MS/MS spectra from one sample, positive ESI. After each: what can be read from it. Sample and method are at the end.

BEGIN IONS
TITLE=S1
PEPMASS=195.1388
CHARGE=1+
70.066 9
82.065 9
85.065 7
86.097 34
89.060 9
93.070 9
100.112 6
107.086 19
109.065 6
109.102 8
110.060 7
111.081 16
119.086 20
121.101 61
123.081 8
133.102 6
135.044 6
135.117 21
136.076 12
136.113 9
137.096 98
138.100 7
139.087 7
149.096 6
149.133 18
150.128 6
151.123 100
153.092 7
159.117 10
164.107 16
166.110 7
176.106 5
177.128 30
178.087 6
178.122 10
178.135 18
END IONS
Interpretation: Neutral losses: H2O to 177.128, 2 H2O to 159.117, CH2O2 to 149.133, C2H4O2 to 135.117. Fragments with one fitting formula: 164.107 C10H14NO+, 153.092 C9H13O2+, 151.123 C9H15N2+, 149.133 C11H17+, 139.087 C7H11N2O+, 137.096 C9H13O+, 136.113 C9H14N+, 136.076 C8H10NO+, 135.117 C10H15+, 133.102 C10H13+, 123.081 C8H11O+, 121.101 C9H13+, 119.086 C9H11+, 111.081 C7H11O+, 109.102 C8H13+, 109.065 C7H9O+, 107.086 C8H11+, 100.112 C6H14N+, 93.070 C7H9+, 89.060 C4H9O2+, 86.097 C5H12N+, 85.065 C5H9O+. Commonly read as 86.097 (leucine or isoleucine immonium), though other structures fit. RT = 218 s

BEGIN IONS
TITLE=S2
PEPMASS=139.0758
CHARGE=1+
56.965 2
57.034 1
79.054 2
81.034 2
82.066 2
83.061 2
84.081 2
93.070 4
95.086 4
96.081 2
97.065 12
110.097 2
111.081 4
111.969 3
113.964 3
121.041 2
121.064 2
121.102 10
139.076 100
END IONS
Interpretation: Neutral losses: CO to 111.081, C2H2O to 97.065, CO2 to 95.086, CH2O2 to 93.070. Fragments with one fitting formula: 111.081 C7H11O+, 97.065 C6H9O+, 95.086 C7H11+, 93.070 C7H9+, 83.061 C4H7N2+, 82.066 C5H8N+, 81.034 C5H5O+, 79.054 C6H7+, 57.034 C3H5O+. RT = 218 s

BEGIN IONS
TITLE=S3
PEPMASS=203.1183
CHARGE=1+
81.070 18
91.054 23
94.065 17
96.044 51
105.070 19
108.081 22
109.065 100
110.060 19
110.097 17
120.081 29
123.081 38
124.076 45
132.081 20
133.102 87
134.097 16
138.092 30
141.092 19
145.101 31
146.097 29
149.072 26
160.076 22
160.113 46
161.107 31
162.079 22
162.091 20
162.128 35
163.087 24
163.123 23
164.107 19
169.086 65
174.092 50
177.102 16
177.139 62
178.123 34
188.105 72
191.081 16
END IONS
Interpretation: Ion formula probably C12H15N2O+. A better scan would help confirm this. Confidence 0.86. RT = 219 s.
Possible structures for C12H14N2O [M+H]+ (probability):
  2-(3,4-dimethylphenyl)-5-methyl-4H-pyrazol-3-one, CC1=NN(c2ccc(C)c(C)c2)C(=O)C1 26%
  none of these 74%
Peak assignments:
  81.070 C6H9+
  91.054 C7H7+
  94.065 C6H8N+
  96.044 C5H6NO+
  105.070 C8H9+ (loss of C4H6N2O)
  108.081 C7H10N+ (loss of C5H5NO)
  109.065 C7H9O+ (loss of C5H6N2)
  110.060 C6H8NO+ (loss of C6H7N)
  110.097 C7H12N+ (loss of C5H3NO)
  120.081 C8H10N+ (loss of C4H5NO)
  123.081 C8H11O+ (loss of C4H4N2)
  124.076 C7H10NO+ (loss of C5H5N)
  132.081 C9H10N+ (loss of C3H5NO)
  133.102 C10H13+ (loss of C2H2N2O)
  134.097 C9H12N+ (loss of C3H3NO)
  138.092 C8H12NO+ (loss of C4H3N)
  145.101 C11H13+ (loss of CH2N2O)
  146.097 C10H12N+ (loss of C2H3NO)
  149.072 C8H9N2O+ (loss of C4H6)
  160.076 C10H10NO+ (loss of C2H5N)
  160.113 C11H14N+ (loss of HNCO)
  161.107 C10H13N2+ (loss of C2H2O)
  162.079 C9H10N2O+•
  162.091 C10H12NO+ (loss of C2H3N)
  163.087 C9H11N2O+ (loss of C3H4)
  164.107 C10H14NO+ (loss of C2HN)
  174.092 C11H12NO+ (loss of CH3N)
  177.102 C10H13N2O+ (loss of C2H2)

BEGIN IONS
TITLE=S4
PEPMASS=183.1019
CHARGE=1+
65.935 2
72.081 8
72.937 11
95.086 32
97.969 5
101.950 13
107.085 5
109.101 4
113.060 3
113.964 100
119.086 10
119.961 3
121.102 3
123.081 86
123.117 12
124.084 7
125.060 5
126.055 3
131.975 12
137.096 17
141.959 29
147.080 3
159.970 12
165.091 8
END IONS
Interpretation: Likely formula C10H14O3 ([M+H]+, ion C10H15O3+). RT = 219 s

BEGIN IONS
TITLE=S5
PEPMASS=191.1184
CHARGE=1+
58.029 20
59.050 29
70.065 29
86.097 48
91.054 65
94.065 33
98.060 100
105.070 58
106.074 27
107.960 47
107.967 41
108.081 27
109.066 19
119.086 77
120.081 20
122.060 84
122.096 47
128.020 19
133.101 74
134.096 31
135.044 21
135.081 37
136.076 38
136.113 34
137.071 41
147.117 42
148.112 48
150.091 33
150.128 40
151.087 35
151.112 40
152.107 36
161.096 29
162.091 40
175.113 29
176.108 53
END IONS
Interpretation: Ion formula probably C11H15N2O+. A better scan would help confirm this. Confidence 0.78. RT = 221 s.
Peak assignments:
  58.029 C2H4NO+
  59.050 C3H7O+
  70.065 C4H8N+
  86.097 C5H12N+
  91.054 C7H7+
  94.065 C6H8N+ (loss of C5H7NO)
  98.060 C5H8NO+ (loss of C6H7N)
  105.070 C8H9+ (loss of C3H6N2O)
  108.081 C7H10N+ (loss of C4H5NO)
  109.066 C7H9O+ (loss of C4H6N2)
  119.086 C9H11+ (loss of C2H4N2O)
  120.081 C8H10N+ (loss of C3H5NO)
  122.060 C7H8NO+ (loss of C4H7N)
  122.096 C8H12N+ (loss of C3H3NO)
  133.101 C10H13+ (loss of CH2N2O)
  134.096 C9H12N+ (loss of C2H3NO)
  135.081 C9H11O+ (loss of C2H4N2)
  136.076 C8H10NO+ (loss of C3H5N)
  136.113 C9H14N+ (loss of C2HNO)
  137.071 C7H9N2O+ (loss of C4H6)
  148.112 C10H14N+ (loss of HNCO)
  150.091 C9H12NO+ (loss of C2H3N)
  151.087 C8H11N2O+ (loss of C3H4)
  151.112 C10H15O+ (loss of CN2)
  152.107 C9H14NO+ (loss of C2HN)
  162.091 C10H12NO+ (loss of CH3N)

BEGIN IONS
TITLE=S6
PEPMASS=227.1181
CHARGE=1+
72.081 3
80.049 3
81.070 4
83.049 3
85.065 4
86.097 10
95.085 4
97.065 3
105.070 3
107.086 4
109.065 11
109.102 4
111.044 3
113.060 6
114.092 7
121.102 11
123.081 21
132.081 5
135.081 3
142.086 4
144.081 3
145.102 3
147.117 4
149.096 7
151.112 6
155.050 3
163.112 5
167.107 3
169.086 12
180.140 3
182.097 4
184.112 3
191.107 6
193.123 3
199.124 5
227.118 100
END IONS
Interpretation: Ion formula probably C14H15N2O+. Confidence 0.53. RT = 223 s.
Peak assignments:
  72.081 C4H10N+
  80.049 C5H6N+
  81.070 C6H9+
  83.049 C5H7O+
  85.065 C5H9O+
  95.085 C7H11+
  97.065 C6H9O+
  105.070 C8H9+
  107.086 C8H11+
  109.065 C7H9O+
  123.081 C8H11O+
  132.081 C9H10N+ (loss of C5H5NO)
  135.081 C9H11O+ (loss of C5H4N2)
  144.081 C10H10N+ (loss of C4H5NO)
  145.102 C11H13+ (loss of C3H2N2O)
  149.096 C10H13O+ (loss of C4H2N2)
  155.050 C11H7O+ (loss of C3H8N2)
  182.097 C13H12N+ (loss of CH3NO)
  184.112 C13H14N+ (loss of HNCO)
  199.124 C13H15N2+ (loss of CO)
  227.118 precursor

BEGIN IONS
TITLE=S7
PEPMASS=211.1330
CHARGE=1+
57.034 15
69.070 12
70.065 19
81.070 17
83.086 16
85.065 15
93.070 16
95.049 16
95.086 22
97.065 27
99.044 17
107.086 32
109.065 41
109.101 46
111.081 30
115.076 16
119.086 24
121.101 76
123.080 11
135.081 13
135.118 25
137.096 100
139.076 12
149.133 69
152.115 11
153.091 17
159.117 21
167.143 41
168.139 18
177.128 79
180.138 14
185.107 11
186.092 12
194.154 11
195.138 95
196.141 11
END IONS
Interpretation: Neutral losses: CO2 to 167.143. Fragments with one fitting formula: 167.143 C11H19O+, 159.117 C12H15+, 153.091 C9H13O2+, 149.133 C11H17+, 139.076 C8H11O2+, 137.096 C9H13O+, 135.118 C10H15+, 135.081 C9H11O+, 123.080 C8H11O+, 121.101 C9H13+, 119.086 C9H11+, 115.076 C6H11O2+, 111.081 C7H11O+, 109.101 C8H13+, 109.065 C7H9O+, 107.086 C8H11+, 99.044 C5H7O2+, 97.065 C6H9O+, 95.086 C7H11+, 95.049 C6H7O+, 93.070 C7H9+, 85.065 C5H9O+, 83.086 C6H11+, 81.070 C6H9+, 69.070 C5H9+, 57.034 C3H5O+. RT = 225 s

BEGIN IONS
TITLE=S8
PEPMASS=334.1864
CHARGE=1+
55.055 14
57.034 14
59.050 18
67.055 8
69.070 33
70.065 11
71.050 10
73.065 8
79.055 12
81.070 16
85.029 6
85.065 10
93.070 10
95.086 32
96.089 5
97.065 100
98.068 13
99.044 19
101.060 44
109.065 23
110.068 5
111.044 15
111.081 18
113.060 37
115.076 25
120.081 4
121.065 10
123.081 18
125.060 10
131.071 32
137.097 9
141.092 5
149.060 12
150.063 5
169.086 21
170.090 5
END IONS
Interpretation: Likely formula C15H24O7 ([M+NH4]+, ion C15H28NO7+). Confidence 0.90. RT = 225 s.
Possible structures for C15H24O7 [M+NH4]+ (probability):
  CC1(C)OCC(C2OC(C)(C)OC2C2OC(C)(C)OC2=O)O1 11%
  none of these 89%
Peak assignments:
  55.055 C4H7+
  57.034 C3H5O+
  59.050 C3H7O+
  67.055 C5H7+
  69.070 C5H9+
  71.050 C4H7O+
  73.065 C4H9O+
  79.055 C6H7+
  81.070 C6H9+
  85.029 C4H5O2+
  85.065 C5H9O+
  93.070 C7H9+
  95.086 C7H11+
  97.065 C6H9O+
  99.044 C5H7O2+
  101.060 C5H9O2+
  109.065 C7H9O+
  111.044 C6H7O2+
  111.081 C7H11O+
  113.060 C6H9O2+
  115.076 C6H11O2+
  121.065 C8H9O+
  123.081 C8H11O+
  125.060 C7H9O2+
  131.071 C6H11O3+
  137.097 C9H13O+
  141.092 C8H13O2+
  149.060 C9H9O2+
  169.086 C9H13O3+

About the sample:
Species: Homo sapiens
MS platform: Q Exactive
Sample: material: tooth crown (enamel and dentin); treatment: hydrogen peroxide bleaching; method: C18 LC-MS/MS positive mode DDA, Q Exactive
Title: phase 3 300 human teeth samples
